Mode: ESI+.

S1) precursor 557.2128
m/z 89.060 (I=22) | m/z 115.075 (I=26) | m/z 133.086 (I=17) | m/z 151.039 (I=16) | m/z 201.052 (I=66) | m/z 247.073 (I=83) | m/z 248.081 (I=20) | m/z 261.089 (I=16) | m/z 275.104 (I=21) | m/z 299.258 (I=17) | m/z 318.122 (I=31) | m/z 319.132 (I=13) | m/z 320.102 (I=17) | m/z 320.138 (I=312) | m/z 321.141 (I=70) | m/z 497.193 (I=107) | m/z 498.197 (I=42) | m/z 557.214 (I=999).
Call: By mass alone: 133.086 C6H13O3+, 115.075 C6H11O2+, 89.060 C4H9O2+. No formula scored well. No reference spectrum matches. Eluted at 291 s.

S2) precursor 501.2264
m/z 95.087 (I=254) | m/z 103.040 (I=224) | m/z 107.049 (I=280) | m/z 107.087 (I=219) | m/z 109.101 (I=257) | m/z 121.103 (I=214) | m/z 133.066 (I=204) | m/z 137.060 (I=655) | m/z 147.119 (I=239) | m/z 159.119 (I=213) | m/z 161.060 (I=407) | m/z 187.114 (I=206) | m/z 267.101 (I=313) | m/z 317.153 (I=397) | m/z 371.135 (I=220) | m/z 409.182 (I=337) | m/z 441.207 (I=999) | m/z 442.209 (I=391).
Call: Best ion formula, uncertain: C31H33O6+. A better scan would help confirm this. (p = 0.83). Eluted at 277 s.
Peaks:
  m/z 95.087 C7H11+
  m/z 107.049 C7H7O+
  m/z 109.101 C8H13+
  m/z 137.060 C8H9O2+
  m/z 161.060 C10H9O2+
  m/z 267.101 C17H15O3+
  m/z 317.153 C22H21O2+
  m/z 441.207 C29H29O4+ (loss of C2H4O2)

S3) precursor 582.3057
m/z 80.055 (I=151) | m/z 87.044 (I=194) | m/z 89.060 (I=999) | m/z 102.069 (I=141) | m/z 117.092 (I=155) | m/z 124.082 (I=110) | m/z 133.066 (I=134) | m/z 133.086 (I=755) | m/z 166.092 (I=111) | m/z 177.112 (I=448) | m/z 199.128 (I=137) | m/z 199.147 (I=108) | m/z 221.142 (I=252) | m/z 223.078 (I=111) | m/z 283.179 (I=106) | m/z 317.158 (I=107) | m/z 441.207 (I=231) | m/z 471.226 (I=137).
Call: By mass alone: 133.086 C6H13O3+, 89.060 C4H9O2+, 87.044 C4H7O2+. Commonly read as 133.086 (polyethylene glycol unit), 89.060 (polyethylene glycol unit), though other structures fit. No formula scored well. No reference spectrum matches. Eluted at 271 s.

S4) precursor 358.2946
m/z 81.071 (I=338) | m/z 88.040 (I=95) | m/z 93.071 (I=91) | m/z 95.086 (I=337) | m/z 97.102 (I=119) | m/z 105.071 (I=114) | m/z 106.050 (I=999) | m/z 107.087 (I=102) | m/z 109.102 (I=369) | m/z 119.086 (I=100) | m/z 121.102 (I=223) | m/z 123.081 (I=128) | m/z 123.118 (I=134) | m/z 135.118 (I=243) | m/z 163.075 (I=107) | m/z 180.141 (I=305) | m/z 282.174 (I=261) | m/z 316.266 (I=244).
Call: Best ion formula, uncertain: C20H40NO4+. (p = 0.82). Eluted at 265 s.
Peaks:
  m/z 81.071 C6H9+
  m/z 88.040 C3H6NO2+
  m/z 93.071 C7H9+
  m/z 95.086 C7H11+
  m/z 97.102 C7H13+
  m/z 105.071 C8H9+
  m/z 106.050 C3H8NO3+
  m/z 119.086 C9H11+
  m/z 121.102 C9H13+
  m/z 123.081 C8H11O+
  m/z 163.075 C10H11O2+

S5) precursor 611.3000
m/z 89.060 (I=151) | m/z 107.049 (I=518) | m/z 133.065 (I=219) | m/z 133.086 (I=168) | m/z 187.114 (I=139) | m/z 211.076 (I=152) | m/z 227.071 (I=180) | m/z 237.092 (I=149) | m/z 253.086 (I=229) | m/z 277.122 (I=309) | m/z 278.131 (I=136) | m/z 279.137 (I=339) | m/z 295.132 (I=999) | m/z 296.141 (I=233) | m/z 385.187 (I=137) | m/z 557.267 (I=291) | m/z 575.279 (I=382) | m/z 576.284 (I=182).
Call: Mass differences fit 2 H2O to 575.279, 3 H2O to 557.267. By mass alone: 133.086 C6H13O3+, 107.049 C7H7O+, 89.060 C4H9O2+. Commonly read as 133.086 (polyethylene glycol unit), 89.060 (polyethylene glycol unit), though other structures fit. No formula scored well. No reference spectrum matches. Eluted at 290 s.

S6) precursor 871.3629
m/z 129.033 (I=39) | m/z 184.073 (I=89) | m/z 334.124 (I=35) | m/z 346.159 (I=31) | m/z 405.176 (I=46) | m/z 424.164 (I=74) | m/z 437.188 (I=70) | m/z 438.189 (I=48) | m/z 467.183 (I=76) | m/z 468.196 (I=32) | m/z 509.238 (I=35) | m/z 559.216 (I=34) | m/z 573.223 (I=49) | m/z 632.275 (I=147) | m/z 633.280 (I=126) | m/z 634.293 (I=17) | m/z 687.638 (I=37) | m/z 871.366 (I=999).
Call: No formula scored well. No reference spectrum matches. Eluted at 292 s.

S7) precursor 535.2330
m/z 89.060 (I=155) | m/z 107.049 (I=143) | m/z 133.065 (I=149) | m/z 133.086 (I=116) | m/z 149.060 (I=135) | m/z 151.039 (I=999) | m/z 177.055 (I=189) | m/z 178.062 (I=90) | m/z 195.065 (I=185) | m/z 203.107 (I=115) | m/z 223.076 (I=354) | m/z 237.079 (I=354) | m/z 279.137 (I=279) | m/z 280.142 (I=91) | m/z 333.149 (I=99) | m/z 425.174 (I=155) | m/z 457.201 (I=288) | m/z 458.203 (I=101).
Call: By mass alone: 133.086 C6H13O3+, 107.049 C7H7O+, 89.060 C4H9O2+. Commonly read as 89.060 (polyethylene glycol unit), though other structures fit. Tentative formulas, best first: C23H39N2O10S+, score 0.15. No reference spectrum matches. Eluted at 291 s.

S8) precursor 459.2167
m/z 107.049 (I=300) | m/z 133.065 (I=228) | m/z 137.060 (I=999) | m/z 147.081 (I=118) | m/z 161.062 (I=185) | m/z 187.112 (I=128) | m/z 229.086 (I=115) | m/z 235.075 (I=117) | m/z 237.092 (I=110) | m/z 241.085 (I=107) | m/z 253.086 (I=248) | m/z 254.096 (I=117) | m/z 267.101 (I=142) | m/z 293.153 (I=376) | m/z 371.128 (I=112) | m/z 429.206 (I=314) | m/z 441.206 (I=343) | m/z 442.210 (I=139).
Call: Best ion formula, uncertain: C29H31O5+. (p = 0.67). Eluted at 237 s.
Peaks:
  m/z 107.049 C7H7O+
  m/z 133.065 C9H9O+
  m/z 137.060 C8H9O2+
  m/z 147.081 C10H11O+
  m/z 187.112 C13H15O+
  m/z 229.086 C14H13O3+
  m/z 235.075 C16H11O2+
  m/z 237.092 C16H13O2+
  m/z 241.085 C15H13O3+
  m/z 253.086 C16H13O3+
  m/z 267.101 C17H15O3+
  m/z 293.153 C20H21O2+
  m/z 371.128 C24H19O4+ (loss of C5H12O)
  m/z 429.206 C28H29O4+ (loss of CH2O)
  m/z 441.206 C29H29O4+ (loss of H2O)

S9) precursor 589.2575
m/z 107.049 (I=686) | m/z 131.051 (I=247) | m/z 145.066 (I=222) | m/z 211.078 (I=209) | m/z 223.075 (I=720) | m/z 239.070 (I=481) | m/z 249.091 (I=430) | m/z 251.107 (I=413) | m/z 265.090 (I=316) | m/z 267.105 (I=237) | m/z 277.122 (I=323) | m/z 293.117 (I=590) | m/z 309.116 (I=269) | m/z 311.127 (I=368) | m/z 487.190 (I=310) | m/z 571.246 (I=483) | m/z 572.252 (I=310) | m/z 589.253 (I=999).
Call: Mass differences fit H2O to 571.246. By mass alone: 107.049 C7H7O+. No formula scored well. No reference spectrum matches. Eluted at 273 s.

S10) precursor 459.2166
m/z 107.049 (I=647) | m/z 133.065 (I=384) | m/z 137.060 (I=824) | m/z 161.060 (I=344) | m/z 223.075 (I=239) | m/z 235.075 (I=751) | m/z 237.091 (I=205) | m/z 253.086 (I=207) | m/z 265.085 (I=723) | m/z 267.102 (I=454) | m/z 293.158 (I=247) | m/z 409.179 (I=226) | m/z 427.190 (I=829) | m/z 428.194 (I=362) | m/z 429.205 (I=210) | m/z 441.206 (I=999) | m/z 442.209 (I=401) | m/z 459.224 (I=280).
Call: Mass differences fit H2O to 441.206, CH2O to 429.205, CH4O to 427.190. Tentative formulas, best first: C29H31O5+, score 0.73; C21H35N2O7S+, score 0.25. Under C29H31O5+: peaks explained: 441.206 C29H29O4+, 429.205 C28H29O4+, 427.190 C28H27O4+, 409.179 C28H25O3+, 267.102 C17H15O3+, 265.085 C17H13O3+, 253.086 C16H13O3+, 237.091 C16H13O2+, 235.075 C16H11O2+, 223.075 C15H11O2+, 161.060 C10H9O2+, 137.060 C8H9O2+, 133.065 C9H9O+, 107.049 C7H7O+. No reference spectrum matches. Eluted at 271 s.

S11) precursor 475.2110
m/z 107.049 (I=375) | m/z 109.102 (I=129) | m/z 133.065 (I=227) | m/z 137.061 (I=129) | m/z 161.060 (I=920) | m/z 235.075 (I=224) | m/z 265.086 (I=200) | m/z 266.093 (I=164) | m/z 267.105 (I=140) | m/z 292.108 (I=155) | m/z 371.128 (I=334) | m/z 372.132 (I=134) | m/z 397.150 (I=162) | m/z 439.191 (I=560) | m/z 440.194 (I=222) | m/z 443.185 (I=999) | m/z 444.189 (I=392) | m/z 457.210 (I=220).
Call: Mass differences fit CH4O to 443.185. By mass alone: 109.102 C8H13+, 107.049 C7H7O+. No formula scored well. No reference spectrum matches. Eluted at 245 s.

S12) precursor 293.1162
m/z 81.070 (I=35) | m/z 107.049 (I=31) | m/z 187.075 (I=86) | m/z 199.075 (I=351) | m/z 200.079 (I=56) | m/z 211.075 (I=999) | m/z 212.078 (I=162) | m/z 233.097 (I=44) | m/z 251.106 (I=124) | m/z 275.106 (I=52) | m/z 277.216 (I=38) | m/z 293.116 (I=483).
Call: Likely formula C19H16O3 ([M+H]+, ion C19H17O3+). (p = 0.79). Eluted at 265 s.
Peaks:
  m/z 187.075 C12H11O2+
  m/z 199.075 C13H11O2+ (loss of C6H6O)
  m/z 211.075 C14H11O2+ (loss of C5H6O)
  m/z 233.097 C17H13O+ (loss of C2H4O2)
  m/z 251.106 C17H15O2+ (loss of C2H2O)
  m/z 275.106 C19H15O2+ (loss of H2O)
  m/z 293.116 precursor

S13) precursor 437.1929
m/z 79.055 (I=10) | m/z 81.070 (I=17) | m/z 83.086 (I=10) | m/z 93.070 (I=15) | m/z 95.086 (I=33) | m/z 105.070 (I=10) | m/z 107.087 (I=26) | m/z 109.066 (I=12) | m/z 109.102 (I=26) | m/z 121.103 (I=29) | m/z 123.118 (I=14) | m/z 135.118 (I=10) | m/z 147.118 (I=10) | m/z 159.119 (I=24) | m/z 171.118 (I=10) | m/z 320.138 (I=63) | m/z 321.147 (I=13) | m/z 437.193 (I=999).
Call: By mass alone: 105.070 C8H9+, 93.070 C7H9+, 83.086 C6H11+, 81.070 C6H9+. No formula scored well. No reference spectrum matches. Eluted at 259 s.

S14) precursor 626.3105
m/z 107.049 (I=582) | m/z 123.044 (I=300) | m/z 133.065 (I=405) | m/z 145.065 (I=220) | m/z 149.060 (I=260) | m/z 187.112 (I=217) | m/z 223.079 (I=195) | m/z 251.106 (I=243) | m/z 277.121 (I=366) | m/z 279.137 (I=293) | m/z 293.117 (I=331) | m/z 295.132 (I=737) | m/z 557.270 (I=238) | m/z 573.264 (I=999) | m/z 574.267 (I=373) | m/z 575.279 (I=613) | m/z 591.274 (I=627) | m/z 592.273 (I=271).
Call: By mass alone: 123.044 C7H7O2+, 107.049 C7H7O+. Tentative formulas, best first: C30H48N3O9S+, score 0.08. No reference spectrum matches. Eluted at 289 s.

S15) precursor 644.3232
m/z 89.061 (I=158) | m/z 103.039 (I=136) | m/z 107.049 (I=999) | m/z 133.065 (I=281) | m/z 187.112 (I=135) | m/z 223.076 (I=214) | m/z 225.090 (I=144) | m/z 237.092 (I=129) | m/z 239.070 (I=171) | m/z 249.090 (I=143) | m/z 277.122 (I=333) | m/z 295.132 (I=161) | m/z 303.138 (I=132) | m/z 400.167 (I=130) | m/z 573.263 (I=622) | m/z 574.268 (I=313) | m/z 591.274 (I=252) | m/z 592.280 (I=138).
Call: By mass alone: 107.049 C7H7O+, 103.039 C4H7O3+. No formula scored well. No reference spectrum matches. Eluted at 257 s.

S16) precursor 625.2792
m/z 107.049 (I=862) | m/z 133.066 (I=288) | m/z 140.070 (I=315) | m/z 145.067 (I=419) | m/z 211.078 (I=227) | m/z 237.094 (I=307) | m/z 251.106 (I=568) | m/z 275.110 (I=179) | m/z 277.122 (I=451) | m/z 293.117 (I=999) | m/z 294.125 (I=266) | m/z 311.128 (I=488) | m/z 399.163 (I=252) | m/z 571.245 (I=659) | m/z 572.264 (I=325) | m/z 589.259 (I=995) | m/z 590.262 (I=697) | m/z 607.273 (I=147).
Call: By mass alone: 107.049 C7H7O+. No formula scored well. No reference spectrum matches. Eluted at 256 s.

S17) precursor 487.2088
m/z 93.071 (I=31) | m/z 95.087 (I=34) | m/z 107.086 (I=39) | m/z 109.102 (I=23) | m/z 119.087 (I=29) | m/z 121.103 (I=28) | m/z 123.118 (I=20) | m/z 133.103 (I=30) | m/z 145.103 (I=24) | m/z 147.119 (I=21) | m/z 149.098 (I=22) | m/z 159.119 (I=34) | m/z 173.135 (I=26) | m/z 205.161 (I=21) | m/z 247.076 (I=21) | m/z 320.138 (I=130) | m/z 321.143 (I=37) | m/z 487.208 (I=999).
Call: By mass alone: 107.086 C8H11+. No formula scored well. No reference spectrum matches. Eluted at 237 s.

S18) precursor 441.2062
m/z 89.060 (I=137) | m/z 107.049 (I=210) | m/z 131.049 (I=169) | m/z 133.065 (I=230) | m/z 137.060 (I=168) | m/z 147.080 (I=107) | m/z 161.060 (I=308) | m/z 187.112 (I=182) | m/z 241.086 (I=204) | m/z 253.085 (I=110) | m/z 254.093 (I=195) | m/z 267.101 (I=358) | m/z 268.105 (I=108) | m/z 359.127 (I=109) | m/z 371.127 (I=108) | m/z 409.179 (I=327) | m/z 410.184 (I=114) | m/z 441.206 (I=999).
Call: Reads as calcium adduct ion (CaC17H39NO7S+). (p = 0.51). Eluted at 272 s.

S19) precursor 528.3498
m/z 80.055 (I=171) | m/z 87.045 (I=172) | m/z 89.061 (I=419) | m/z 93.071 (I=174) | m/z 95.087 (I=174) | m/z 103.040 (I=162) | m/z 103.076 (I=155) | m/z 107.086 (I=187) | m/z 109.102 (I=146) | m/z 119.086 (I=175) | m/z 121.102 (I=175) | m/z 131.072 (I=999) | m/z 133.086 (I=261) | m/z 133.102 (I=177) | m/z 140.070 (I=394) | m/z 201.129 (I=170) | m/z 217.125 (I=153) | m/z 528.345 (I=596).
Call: By mass alone: 133.086 C6H13O3+, 109.102 C8H13+, 103.076 C5H11O2+. Commonly read as 133.086 (polyethylene glycol unit), though other structures fit. No formula scored well. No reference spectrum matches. Eluted at 250 s.

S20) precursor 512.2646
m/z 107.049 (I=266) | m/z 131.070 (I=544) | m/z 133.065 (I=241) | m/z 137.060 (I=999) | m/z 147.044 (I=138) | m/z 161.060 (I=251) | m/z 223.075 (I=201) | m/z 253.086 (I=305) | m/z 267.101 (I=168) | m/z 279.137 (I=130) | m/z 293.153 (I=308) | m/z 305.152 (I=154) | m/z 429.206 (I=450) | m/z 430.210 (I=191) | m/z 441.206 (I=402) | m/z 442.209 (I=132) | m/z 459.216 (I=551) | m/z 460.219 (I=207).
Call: By mass alone: 131.070 C6H11O3+, 107.049 C7H7O+. No formula scored well. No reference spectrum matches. Eluted at 238 s.

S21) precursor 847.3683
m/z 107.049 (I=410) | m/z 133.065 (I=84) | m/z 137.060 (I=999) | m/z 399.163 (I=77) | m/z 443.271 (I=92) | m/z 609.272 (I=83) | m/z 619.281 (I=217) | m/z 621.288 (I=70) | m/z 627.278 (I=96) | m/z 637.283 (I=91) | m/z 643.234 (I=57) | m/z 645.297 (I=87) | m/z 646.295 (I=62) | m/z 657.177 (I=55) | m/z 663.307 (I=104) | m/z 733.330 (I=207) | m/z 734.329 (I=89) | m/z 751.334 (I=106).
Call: By mass alone: 137.060 C8H9O2+, 107.049 C7H7O+. No formula scored well. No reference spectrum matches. Eluted at 255 s.

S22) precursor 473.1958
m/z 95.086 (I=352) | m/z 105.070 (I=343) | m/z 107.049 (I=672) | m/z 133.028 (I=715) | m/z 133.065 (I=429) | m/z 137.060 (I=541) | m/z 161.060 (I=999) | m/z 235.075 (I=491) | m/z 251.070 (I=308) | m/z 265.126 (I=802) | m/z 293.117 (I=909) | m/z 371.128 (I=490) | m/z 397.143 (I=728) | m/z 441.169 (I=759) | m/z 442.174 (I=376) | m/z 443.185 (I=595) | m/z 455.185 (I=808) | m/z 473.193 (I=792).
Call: Mass differences fit H2O to 455.185, CH2O to 443.185, CH4O to 441.169. Tentative formulas, best first: C29H29O6+, score 0.76; C21H33N2O8S+, score 0.24. Under C29H29O6+: fragments: 455.185 C29H27O5+, 443.185 C28H27O5+, 441.169 C28H25O5+, 397.143 C26H21O4+, 371.128 C24H19O4+, 293.117 C19H17O3+, 251.070 C16H11O3+, 235.075 C16H11O2+, 161.060 C10H9O2+, 137.060 C8H9O2+, 133.065 C9H9O+, 133.028 C8H5O2+, 107.049 C7H7O+, 105.070 C8H9+, 95.086 C7H11+. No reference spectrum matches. Eluted at 278 s.

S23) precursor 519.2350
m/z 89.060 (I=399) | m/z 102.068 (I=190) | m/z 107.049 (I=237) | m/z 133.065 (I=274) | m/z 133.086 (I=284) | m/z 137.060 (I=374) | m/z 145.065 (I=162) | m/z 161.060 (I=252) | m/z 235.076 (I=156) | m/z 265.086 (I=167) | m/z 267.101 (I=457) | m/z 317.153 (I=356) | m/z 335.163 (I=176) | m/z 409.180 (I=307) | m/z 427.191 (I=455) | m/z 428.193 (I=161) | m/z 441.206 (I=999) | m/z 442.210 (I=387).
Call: By mass alone: 137.060 C8H9O2+, 133.086 C6H13O3+, 107.049 C7H7O+, 89.060 C4H9O2+. Commonly read as 133.086 (polyethylene glycol unit), 89.060 (polyethylene glycol unit), though other structures fit. Tentative formulas, best first: C29H36NaO7+, score 0.10. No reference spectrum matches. Eluted at 273 s.

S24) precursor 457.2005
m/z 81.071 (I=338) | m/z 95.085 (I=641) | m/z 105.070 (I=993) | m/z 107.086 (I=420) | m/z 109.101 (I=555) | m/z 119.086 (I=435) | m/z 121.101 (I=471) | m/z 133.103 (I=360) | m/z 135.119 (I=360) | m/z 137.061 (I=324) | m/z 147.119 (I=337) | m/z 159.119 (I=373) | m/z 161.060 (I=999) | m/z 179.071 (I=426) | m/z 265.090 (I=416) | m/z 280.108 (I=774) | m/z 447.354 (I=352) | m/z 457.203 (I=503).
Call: By mass alone: 121.101 C9H13+, 119.086 C9H11+, 109.101 C8H13+, 107.086 C8H11+, 105.070 C8H9+, 95.085 C7H11+. Tentative formulas, best first: C21H33N2O7S+, score 0.15. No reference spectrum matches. Eluted at 264 s.

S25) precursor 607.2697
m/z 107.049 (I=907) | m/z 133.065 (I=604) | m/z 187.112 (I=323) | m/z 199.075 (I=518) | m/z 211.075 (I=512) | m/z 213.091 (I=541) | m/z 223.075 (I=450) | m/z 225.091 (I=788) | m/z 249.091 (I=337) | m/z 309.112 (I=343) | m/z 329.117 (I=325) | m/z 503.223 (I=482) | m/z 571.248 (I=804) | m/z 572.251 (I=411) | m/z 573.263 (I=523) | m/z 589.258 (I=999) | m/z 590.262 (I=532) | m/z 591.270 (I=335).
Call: Mass differences fit H2O to 589.258, 2 H2O to 571.248. Tentative formulas, best first: C38H39O7+, score 0.89. Top candidate: [M+H]+ of C38H38O7. Under C38H39O7+: peaks explained: 589.258 C38H37O6+, 571.248 C38H35O5+, 503.223 C34H31O4+, 329.117 C22H17O3+, 309.112 C19H17O4+, 249.091 C17H13O2+, 225.091 C15H13O2+, 223.075 C15H11O2+, 213.091 C14H13O2+, 211.075 C14H11O2+, 199.075 C13H11O2+, 187.112 C13H15O+, 133.065 C9H9O+, 107.049 C7H7O+. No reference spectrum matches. Eluted at 288 s.

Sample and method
Species: Zea mays with Bacillus subtilis
Instrument: Q-Exactive
Preparation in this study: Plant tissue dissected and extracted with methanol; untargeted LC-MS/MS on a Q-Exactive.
This injection: material: corn plant tissue; treatment: Bacillus subtilis inoculation; extract: methanol
Title: Corn-Bacillus Interaction V
Accession: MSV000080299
